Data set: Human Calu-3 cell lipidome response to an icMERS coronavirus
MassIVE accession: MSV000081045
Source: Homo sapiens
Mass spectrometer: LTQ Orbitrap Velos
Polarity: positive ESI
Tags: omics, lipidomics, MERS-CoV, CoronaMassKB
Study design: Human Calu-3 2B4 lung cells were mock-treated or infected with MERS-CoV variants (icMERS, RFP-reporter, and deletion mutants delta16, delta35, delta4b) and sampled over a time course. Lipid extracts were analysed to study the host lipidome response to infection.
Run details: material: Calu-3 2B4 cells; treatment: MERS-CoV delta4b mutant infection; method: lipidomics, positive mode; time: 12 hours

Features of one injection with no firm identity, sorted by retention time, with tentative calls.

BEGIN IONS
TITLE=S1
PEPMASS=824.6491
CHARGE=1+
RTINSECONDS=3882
146.982 482 C2H5NaO4P+
164.009 81 C2H8NNaO4P+
184.074 999
185.077 103
619.603 468
641.586 249
661.614 91
683.594 91
765.577 995 C43H83NaO7P+
824.653 124 precursor
END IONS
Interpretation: Best ion formula, uncertain: C46H92NNaO7P+. Class: Glycerophospholipids. Confidence 0.74.

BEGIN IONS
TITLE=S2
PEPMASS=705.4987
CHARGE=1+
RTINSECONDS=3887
184.073 161
327.078 394 C18H16O4P+
453.219 840 C27H34O4P+
454.223 107
579.360 999 C36H52O4P+
580.363 174
705.500 583 precursor
END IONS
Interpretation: Likely formula C45H69O4P ([M+H]+, ion C45H70O4P+). Class: Organic phosphoric acids and derivatives. Confidence 0.71.
Candidates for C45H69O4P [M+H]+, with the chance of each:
  9% tris(4-nonylphenyl) phosphate, CCCCCCCCCc1ccc(OP(=O)(Oc2ccc(CCCCCCCCC)cc2)Oc2ccc(CCCCCCCCC)cc2)cc1
  8% tris(2-nonylphenyl) phosphate, CCCCCCCCCc1ccccc1OP(=O)(Oc1ccccc1CCCCCCCCC)Oc1ccccc1CCCCCCCCC
  4% tris[2-(7-methyloctyl)phenyl] phosphate, CC(C)CCCCCCc1ccccc1OP(=O)(Oc1ccccc1CCCCCCC(C)C)Oc1ccccc1CCCCCCC(C)C
  79% not listed

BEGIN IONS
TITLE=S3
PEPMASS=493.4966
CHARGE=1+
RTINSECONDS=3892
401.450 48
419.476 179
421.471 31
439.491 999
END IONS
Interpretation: Best ion formula, uncertain: C33H65O2+. A better scan would help confirm this.

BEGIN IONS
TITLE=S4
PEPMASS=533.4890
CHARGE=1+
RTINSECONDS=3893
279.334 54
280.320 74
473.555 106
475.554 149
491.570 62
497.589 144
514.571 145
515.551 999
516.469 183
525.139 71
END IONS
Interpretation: Best ion formula, uncertain: C33H66NaO3+. Another ion of the same compound would help confirm this.

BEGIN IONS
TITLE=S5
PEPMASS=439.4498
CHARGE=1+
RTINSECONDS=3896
95.085 483 C7H11+
97.101 594 C7H13+
103.075 851 C5H11O2+
121.101 463 C9H13+
135.117 555 C10H15+
139.112 433 C9H15O+
149.133 476 C11H17+
327.078 824
383.141 999
439.451 572 precursor
END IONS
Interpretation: Likely formula C29H58O2 ([M+H]+, ion C29H59O2+). Class: Fatty Acyls. Confidence 0.95.
Candidates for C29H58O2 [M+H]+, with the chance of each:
  24% Methyl octacosanoate, CCCCCCCCCCCCCCCCCCCCCCCCCCCC(=O)OC
  4% ethyl heptacosanoate, CCCCCCCCCCCCCCCCCCCCCCCCCCC(=O)OCC
  4% pentyl tetracosanoate, CCCCCCCCCCCCCCCCCCCCCCCC(=O)OCCCCC
  68% not listed

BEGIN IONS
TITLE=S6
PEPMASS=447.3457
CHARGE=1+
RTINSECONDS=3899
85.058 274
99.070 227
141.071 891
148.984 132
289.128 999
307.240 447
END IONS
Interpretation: Best ion formula, uncertain: C28H47O4+. A better scan would help confirm this. Some main peaks are unassigned, so the spectrum may be mixed.

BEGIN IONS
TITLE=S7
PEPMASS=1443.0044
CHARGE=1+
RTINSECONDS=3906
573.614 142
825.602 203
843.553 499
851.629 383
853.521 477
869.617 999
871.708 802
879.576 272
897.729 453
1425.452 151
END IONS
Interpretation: Best ion formula, uncertain: C79H146NO17P2+. A better scan would help confirm this. Some main peaks are unassigned, so the spectrum may be mixed.

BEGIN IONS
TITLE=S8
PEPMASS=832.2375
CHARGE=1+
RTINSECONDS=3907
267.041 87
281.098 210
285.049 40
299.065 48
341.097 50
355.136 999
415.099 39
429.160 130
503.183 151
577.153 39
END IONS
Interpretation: Likely siloxane background ion. A better scan would help confirm this. Confidence 0.93.

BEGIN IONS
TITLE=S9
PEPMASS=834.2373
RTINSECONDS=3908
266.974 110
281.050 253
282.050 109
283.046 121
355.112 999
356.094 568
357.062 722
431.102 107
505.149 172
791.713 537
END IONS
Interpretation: Likely siloxane background ion. A better scan would help confirm this. Confidence 0.93.

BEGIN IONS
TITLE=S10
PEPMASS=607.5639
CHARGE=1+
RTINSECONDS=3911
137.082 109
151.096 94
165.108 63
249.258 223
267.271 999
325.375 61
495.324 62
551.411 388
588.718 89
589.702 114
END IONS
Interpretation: Best ion formula, uncertain: C39H75O4+.

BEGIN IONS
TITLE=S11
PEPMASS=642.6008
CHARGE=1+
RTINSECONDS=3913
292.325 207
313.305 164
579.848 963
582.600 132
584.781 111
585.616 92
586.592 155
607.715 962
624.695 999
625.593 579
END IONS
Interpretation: Best ion formula, uncertain: C39H80NO5+.

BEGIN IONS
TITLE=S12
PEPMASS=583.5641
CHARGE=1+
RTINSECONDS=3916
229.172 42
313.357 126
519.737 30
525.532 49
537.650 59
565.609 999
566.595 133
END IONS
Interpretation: Best ion formula, uncertain: C37H75O4+. A better scan would help confirm this.

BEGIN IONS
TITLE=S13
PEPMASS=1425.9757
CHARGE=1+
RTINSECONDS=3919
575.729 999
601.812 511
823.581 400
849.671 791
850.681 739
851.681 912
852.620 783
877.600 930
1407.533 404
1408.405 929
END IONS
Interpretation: Best ion formula, uncertain: C79H143O17P2+. Another ion of the same compound would help confirm this. Some main peaks are unassigned, so the spectrum may be mixed.

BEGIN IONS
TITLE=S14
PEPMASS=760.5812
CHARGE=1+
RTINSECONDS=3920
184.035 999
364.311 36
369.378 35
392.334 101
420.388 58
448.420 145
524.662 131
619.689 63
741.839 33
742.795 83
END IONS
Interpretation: Best ion formula, uncertain: C42H83NO8P+. A better scan would help confirm this.

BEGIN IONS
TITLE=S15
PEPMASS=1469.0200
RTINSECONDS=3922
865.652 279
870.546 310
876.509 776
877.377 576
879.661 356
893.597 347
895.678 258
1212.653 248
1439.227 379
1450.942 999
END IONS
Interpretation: Best ion formula, uncertain: C81H148NO17P2+. A better scan would help confirm this. Some main peaks are unassigned, so the spectrum may be mixed.

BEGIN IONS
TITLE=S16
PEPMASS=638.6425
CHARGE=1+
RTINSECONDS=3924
266.284 186 C18H36N+
268.300 176 C18H38N+
270.280 44 C17H36NO+
284.295 355 C18H38NO+
302.305 58 C18H40NO2+
354.373 182 C23H48NO+
602.623 70 C41H80NO+
620.634 999 C41H82NO2+
END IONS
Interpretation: Probably Cer 41:0;O2, C41H83NO3, as [M+H]+. Confidence 0.82.

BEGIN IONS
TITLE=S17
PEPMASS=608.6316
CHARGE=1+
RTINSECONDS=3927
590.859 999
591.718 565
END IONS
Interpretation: Best ion formula, uncertain: C40H82NO2+. Some main peaks are unassigned, so the spectrum may be mixed.

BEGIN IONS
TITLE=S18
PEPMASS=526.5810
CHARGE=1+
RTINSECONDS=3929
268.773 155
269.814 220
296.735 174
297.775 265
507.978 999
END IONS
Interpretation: Likely inorganic or metal-containing ion. Confidence 0.65.

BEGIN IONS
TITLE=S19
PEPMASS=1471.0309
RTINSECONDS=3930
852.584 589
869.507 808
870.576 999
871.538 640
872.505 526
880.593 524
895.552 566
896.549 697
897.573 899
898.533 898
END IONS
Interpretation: Best ion formula, uncertain: C81H150NO17P2+. A better scan would help confirm this. Some main peaks are unassigned, so the spectrum may be mixed.

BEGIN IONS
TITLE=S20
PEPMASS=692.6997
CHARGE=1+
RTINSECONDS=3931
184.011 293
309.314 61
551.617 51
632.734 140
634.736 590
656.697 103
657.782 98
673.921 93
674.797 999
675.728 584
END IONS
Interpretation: Likely inorganic or metal-containing ion. Confidence 0.65.

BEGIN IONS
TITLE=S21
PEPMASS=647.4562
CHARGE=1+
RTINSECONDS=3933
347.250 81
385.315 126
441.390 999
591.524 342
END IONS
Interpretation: Ion formula C42H64O3P+; adduct and structure open. A better scan would help confirm this. Some main peaks are unassigned, so the spectrum may be mixed.

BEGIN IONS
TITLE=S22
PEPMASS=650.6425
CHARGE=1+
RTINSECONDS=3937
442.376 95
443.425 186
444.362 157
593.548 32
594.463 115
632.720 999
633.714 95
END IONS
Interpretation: Ion formula C42H84NO3+; adduct and structure open. A better scan would help confirm this.

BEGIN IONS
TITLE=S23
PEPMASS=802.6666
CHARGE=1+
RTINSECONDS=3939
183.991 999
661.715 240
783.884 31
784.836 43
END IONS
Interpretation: Best ion formula, uncertain: C46H93NO7P+. A better scan would help confirm this.

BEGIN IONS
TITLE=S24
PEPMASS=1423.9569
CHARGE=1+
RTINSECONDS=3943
237.222 47 C16H29O+
256.959 126 C3H8NaO8P2+
265.253 52 C18H33O+
274.969 999 C3H10NaO9P2+
547.472 66
549.488 93
575.504 743
601.520 84
603.535 59
849.466 47
END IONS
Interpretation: A weak lead: CL 68:4, C77H142O17P2, [M+Na]+. Confidence 0.53.

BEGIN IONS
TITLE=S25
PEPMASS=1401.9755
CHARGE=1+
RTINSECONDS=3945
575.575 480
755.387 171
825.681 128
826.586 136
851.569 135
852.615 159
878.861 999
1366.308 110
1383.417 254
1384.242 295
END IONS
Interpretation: Best ion formula, uncertain: C77H143O17P2+. Another ion of the same compound would help confirm this. Some main peaks are unassigned, so the spectrum may be mixed.

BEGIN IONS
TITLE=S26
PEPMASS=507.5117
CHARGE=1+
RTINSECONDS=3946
95.086 439 C7H11+
97.101 357 C7H13+
109.101 332 C8H13+
111.117 200 C8H15+
123.117 208 C9H15+
135.117 129 C10H15+
139.112 134 C9H15O+
268.301 127
453.468 999 C30H61O2+
454.472 276
END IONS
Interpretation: Best ion formula, uncertain: C34H67O2+. Confidence 0.52.

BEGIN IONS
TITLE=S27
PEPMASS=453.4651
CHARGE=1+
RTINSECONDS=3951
95.085 347 C7H11+
97.101 417 C7H13+
103.075 602 C5H11O2+
121.101 286 C9H13+
125.096 312 C8H13O+
135.117 392 C10H15+
139.112 376 C9H15O+
149.133 360 C11H17+
153.128 290 C10H17O+
453.467 999 precursor
END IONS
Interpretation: Tentatively methyl nonacosanoate, CCCCCCCCCCCCCCCCCCCCCCCCCCCCC(=O)OC or a related isomer (C30H60O2, [M+H]+). Class: Fatty Acyls. Confidence 0.51.
Candidates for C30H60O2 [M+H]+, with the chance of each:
  37% methyl nonacosanoate, CCCCCCCCCCCCCCCCCCCCCCCCCCCCC(=O)OC
  6% ethyl octacosanoate, CCCCCCCCCCCCCCCCCCCCCCCCCCCC(=O)OCC
  4% Octyl docosanoate, CCCCCCCCCCCCCCCCCCCCCC(=O)OCCCCCCCC
  53% not listed

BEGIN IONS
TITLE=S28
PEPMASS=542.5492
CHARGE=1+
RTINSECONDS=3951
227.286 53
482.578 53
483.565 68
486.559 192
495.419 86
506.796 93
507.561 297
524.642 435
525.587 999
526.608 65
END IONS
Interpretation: Best ion formula, uncertain: C34H72NO3+. A better scan would help confirm this. Some main peaks are unassigned, so the spectrum may be mixed.

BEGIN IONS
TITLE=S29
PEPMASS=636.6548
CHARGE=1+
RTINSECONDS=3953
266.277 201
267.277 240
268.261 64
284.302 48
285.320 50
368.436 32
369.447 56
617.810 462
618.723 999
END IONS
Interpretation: Likely inorganic or metal-containing ion. Confidence 0.80.

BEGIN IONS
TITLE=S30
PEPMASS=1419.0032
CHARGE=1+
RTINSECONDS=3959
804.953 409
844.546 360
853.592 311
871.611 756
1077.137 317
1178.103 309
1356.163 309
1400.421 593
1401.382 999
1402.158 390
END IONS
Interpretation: Best ion formula, uncertain: C77H146NO17P2+. Some main peaks are unassigned, so the spectrum may be mixed.

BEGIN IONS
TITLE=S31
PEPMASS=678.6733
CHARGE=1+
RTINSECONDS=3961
95.085 95 C7H11+
109.101 71 C8H13+
268.300 74 C18H38N+
284.295 79 C18H38NO+
293.304 87
294.316 443 C20H40N+
296.332 364 C20H42N+
312.326 707 C20H42NO+
642.655 140 C44H84NO+
660.666 999 C44H86NO2+
END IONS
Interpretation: A weak lead: Cer 44:1;O2, C44H87NO3, [M+H]+. Confidence 0.65.

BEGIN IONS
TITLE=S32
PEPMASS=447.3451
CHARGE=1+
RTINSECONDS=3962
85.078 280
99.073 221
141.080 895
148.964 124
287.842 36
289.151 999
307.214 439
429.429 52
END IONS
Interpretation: Best ion formula, uncertain: C28H47O4+. A better scan would help confirm this. Some main peaks are unassigned, so the spectrum may be mixed.

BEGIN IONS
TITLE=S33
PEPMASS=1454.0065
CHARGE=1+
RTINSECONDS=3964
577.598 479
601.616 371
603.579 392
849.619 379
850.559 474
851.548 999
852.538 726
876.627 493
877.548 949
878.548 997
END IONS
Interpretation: Best ion formula, uncertain: C81H147O17P2+. Another ion of the same compound would help confirm this. Some main peaks are unassigned, so the spectrum may be mixed.

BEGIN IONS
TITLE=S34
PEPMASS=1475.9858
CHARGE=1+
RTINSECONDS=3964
95.085 61 C7H11+
109.101 43 C8H13+
176.993 39
256.959 133 C3H8NaO8P2+
265.253 61 C18H33O+
274.969 999 C3H10NaO9P2+
599.504 40
601.519 908
611.234 38
875.482 49
END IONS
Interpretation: Best ion formula, uncertain: C81H146NaO17P2+. Class: Glycerophospholipids. Confidence 0.71.
